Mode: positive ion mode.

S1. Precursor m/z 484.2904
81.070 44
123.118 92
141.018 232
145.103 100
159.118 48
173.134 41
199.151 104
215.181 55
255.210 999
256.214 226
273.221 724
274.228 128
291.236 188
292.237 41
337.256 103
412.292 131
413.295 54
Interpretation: [M+NH4]+ of C25H38O8; a weak lead is Androsterone glucuronide, CC12CCC3C(CCC4CC(OC5OC(C(=O)O)C(O)C(O)C5O)CCC43C)C1CCC2=O or something close to it. Likely class: Steroids and steroid derivatives. A better scan would help confirm this. Retention 233 s.
Chance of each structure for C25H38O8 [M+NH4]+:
Androsterone glucuronide, CC12CCC3C(CCC4CC(OC5OC(C(=O)O)C(O)C(O)C5O)CCC43C)C1CCC2=O, p=0.63
5alpha-dihydrotestosterone 17-O-(beta-glucuronate), CC12CCC(=O)CC1CCC1C2CCC2(C)C(OC3OC(C(=O)O)C(O)C(O)C3O)CCC12, p=0.18
not listed, p=0.19
Annotated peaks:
274.228 C19H30O+•
273.221 C19H29O+
255.210 C19H27+
141.018 C6H5O4+
81.070 C6H9+

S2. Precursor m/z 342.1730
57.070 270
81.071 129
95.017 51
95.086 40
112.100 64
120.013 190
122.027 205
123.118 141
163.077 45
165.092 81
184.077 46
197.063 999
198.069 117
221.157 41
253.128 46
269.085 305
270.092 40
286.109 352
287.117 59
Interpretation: Likely formula C17H27NO4S ([M+H]+, ion C17H28NO4S+). Likely class: Carboxylic acids and derivatives. Retention 233 s.
Chance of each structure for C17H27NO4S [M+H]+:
CC(C)(C)c1cc(C(C)(C)C)c(SCC(N)C(=O)O)c(O)c1O, p=0.09
CC(C)(C)c1cc(O)c(C(C)(C)C)c(SCC(N)C(=O)O)c1O (in silico), p=0.03
not listed, p=0.88
Annotated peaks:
286.109 C13H20NO4S+ (loss of C4H8)
269.085 C13H17O4S+ (loss of C4H11N)
221.157 C11H25O2S+ (loss of C6H3NO2)
197.063 C10H13O2S+ (loss of C7H15NO2)
165.092 C10H13O2+ (loss of C7H15NO2S)
122.027 C3H8NO2S+
95.086 C7H11+
95.017 C2H7O2S+
81.071 C6H9+
57.070 C4H9+

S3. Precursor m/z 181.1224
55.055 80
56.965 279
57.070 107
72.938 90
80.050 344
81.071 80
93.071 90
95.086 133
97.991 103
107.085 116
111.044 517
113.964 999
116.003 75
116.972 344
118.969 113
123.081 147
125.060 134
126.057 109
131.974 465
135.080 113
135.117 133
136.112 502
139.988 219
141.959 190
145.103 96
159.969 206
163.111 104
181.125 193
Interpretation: Likely formula C11H16O2 ([M+H]+, ion C11H17O2+). Some main peaks are unassigned, so the spectrum may be mixed. Retention 233 s.

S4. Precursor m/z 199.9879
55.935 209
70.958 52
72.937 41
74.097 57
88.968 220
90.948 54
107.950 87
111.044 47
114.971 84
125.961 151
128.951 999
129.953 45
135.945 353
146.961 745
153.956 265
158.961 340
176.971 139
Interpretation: Likely inorganic or metal-containing ion. Retention 234 s.

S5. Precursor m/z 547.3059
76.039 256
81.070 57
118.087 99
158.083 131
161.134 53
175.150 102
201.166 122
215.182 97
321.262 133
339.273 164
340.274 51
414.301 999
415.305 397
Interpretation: [M+NH4]+ of C26H43NO8S; a weak lead is CC(CCC(=O)NCC(=O)O)C1CCC2C3C(O)CC4CC(OS(=O)(=O)O)CCC4(C)C3CCC12C or something close to it. Likely class: Steroids and steroid derivatives. Retention 234 s.
Chance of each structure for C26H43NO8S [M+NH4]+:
CC(CCC(=O)NCC(=O)O)C1CCC2C3C(O)CC4CC(OS(=O)(=O)O)CCC4(C)C3CCC12C, p=0.21
glycodeoxycholic acid 3-sulfate, CC(CCC(=O)NCC(=O)O)C1CCC2C3CCC4CC(OS(=O)(=O)O)CCC4(C)C3CC(O)C12C, p=0.05
glycochenodeoxycholic acid 7-sulfate, CC(CCC(=O)NCC(=O)O)C1CCC2C3C(OS(=O)(=O)O)CC4CC(O)CCC4(C)C3CCC12C, p=0.03
not listed, p=0.71
Annotated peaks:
414.301 C23H44NO3S+ (loss of C3H3NO5)
339.273 C21H39OS+
215.182 C13H27S+
201.166 C12H25S+
161.134 C12H17+
158.083 C10H10N2+•
118.087 C5H12NO2+
81.070 C6H9+
76.039 C2H6NO2+

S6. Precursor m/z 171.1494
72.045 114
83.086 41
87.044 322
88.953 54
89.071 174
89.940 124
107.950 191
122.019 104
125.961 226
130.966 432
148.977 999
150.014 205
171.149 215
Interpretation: Tentative composition C9H19N2O+. Some main peaks are unassigned, so the spectrum may be mixed. Retention 234 s.

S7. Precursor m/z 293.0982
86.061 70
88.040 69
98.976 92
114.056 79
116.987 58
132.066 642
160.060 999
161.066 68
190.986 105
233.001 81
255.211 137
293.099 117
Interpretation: [M+H]+ of C10H16N2O8; best candidate, uncertain: EDTA, O=C(O)CN(CCN(CC(=O)O)CC(=O)O)CC(=O)O. Likely class: Carboxylic acids and derivatives. Retention 235 s.
Chance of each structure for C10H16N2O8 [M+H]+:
EDTA, O=C(O)CN(CCN(CC(=O)O)CC(=O)O)CC(=O)O, p=0.52
O=CC(O)N(CCN(CC(=O)O)CC(=O)O)CC(=O)O, p=0.04
CN(CCN(C)C(C(=O)O)C(=O)O)C(C(=O)O)C(=O)O, p=0.03
O=COCN(CCN(COC=O)CC(=O)O)CC(=O)O, p=0.03
not listed, p=0.38
Annotated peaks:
293.099 precursor
160.060 C6H10NO4+ (loss of C4H7NO4)
132.066 C5H10NO3+ (loss of C5H7NO5)
88.040 C3H6NO2+
86.061 C4H8NO+

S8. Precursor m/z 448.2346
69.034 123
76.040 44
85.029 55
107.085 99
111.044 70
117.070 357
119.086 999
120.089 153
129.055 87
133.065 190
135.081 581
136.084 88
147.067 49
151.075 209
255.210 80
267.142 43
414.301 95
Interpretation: Tentative composition C24H34NO7+. A better scan would help confirm this. Retention 235 s.
Annotated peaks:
255.210 C19H27+ (loss of C5H7NO7)
151.075 C9H11O2+
135.081 C9H11O+
133.065 C9H9O+
129.055 C6H9O3+
119.086 C9H11+
117.070 C9H9+
111.044 C6H7O2+
107.085 C8H11+
85.029 C4H5O2+
69.034 C4H5O+

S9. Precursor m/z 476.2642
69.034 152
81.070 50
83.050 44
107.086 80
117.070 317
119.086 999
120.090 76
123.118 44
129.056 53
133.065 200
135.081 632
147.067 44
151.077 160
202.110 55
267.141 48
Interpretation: Tentative composition C26H38NO7+. Retention 235 s.
Annotated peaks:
135.081 C9H11O+
133.065 C9H9O+
119.086 C9H11+
117.070 C9H9+
107.086 C8H11+
83.050 C5H7O+
81.070 C6H9+
69.034 C4H5O+

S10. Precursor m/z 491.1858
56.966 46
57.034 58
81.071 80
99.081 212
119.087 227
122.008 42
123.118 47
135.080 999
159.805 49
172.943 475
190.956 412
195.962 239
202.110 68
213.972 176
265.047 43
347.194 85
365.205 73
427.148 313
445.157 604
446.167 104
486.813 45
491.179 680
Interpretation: Low-mass fragments fit 99.081 C6H11O+, 81.071 C6H9+, 57.034 C3H5O+. Retention 237 s.

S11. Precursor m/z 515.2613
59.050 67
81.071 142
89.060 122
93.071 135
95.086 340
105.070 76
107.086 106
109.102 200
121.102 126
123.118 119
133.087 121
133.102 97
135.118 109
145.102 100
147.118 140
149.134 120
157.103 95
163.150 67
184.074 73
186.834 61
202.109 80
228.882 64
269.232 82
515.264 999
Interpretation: Tentative composition C27H40NaO8+. Retention 239 s.
Annotated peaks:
515.264 precursor
145.102 C11H13+
133.102 C10H13+
109.102 C8H13+
107.086 C8H11+
105.070 C8H9+
95.086 C7H11+
93.071 C7H9+
81.071 C6H9+
59.050 C3H7O+

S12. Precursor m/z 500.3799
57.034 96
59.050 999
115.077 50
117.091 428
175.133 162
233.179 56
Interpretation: Likely PPG (8), CC(O)COC(C)COC(C)COC(C)COC(C)COC(C)COC(C)COC(C)CO (C24H50O9, [M+NH4]+). Likely class: Organooxygen compounds. Retention 239 s.
Chance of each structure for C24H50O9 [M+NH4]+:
PPG (8), CC(O)COC(C)COC(C)COC(C)COC(C)COC(C)COC(C)COC(C)CO, p=0.72
CC(O)COC(C)COC(C)COC(C)COCC(C)OCC(C)OCC(C)OCC(C)O, p=0.06
not listed, p=0.22
Annotated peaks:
175.133 C9H19O3+
117.091 C6H13O2+
59.050 C3H7O+
57.034 C3H5O+

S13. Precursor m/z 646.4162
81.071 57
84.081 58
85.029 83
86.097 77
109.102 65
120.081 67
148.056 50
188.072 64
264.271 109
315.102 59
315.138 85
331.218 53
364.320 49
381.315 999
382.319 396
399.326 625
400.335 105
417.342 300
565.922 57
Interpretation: Tentative composition C33H60NO11+. Retention 240 s.

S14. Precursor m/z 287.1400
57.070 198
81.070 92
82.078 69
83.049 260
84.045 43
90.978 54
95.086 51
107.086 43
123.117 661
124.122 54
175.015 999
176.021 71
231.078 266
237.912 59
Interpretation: Likely formula C14H23O4P ([M+H]+, ion C14H24O4P+). A better scan would help confirm this. Retention 241 s.
Chance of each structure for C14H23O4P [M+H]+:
(3,5-ditert-butylphenyl) dihydrogen phosphate, CC(C)(C)c1cc(OP(=O)(O)O)cc(C(C)(C)C)c1, p=0.05
(2,4-ditert-butylphenyl) dihydrogen phosphate, CC(C)(C)c1ccc(OP(=O)(O)O)c(C(C)(C)C)c1, p=0.04
dibutyl phenyl phosphate, CCCCOP(=O)(OCCCC)Oc1ccccc1, p=0.04
not listed, p=0.87
Annotated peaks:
231.078 C10H16O4P+ (loss of C4H8)
175.015 C6H8O4P+ (loss of C8H16)
123.117 C9H15+ (loss of C5H9O4P)
107.086 C8H11+ (loss of C6H13O4P)
95.086 C7H11+ (loss of C7H13O4P)
83.049 C5H7O+
81.070 C6H9+
57.070 C4H9+

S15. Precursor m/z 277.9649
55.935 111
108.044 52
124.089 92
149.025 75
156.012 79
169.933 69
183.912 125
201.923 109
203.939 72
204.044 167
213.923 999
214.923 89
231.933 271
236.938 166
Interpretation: Likely inorganic or metal-containing ion. Retention 242 s.

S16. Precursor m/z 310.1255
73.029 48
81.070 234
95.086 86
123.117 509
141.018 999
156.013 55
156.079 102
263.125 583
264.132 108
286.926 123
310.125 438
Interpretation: Tentative composition C13H21NNaO6+. Retention 242 s.
Annotated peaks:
310.125 precursor
156.079 C9H11NNa+ (loss of C4H10O6)
141.018 C6H5O4+ (loss of C7H16NNaO2)
123.117 C9H15+ (loss of C4H6NNaO6)
95.086 C7H11+
81.070 C6H9+
73.029 C3H5O2+

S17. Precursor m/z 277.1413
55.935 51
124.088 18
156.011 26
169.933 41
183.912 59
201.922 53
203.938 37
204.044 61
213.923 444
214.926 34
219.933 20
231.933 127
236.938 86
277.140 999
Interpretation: Tentative composition C14H22NaO4+. This ion alone may not settle the call. Retention 242 s.

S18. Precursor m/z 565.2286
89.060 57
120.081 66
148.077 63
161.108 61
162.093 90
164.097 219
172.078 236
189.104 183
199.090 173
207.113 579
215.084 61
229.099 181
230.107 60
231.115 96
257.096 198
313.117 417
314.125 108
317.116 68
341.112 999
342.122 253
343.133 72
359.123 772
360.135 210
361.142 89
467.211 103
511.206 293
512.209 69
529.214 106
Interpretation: Low-mass fragments fit 120.081 C8H10N+, 89.060 C4H9O2+. Retention 243 s.

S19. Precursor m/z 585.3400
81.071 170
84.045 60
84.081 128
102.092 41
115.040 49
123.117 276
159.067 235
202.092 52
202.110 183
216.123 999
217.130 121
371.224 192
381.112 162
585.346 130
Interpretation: Tentative composition C29H49N2O10+. Retention 244 s.
Annotated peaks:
216.123 C10H18NO4+
202.110 C12H14N2O+•
159.067 C10H9NO+•
123.117 C9H15+
115.040 C5H7O3+
102.092 C5H12NO+
84.081 C5H10N+
84.045 C4H6NO+
81.071 C6H9+

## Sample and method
Source: Homo sapiens
Mass spectrometer: Q Exactive
Preparation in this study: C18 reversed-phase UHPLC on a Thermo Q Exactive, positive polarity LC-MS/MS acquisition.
Material: blood plasma
Method: C18 RP-UHPLC, positive mode, Q Exactive
Project: ONR HumanStudy
Keywords: Sleep
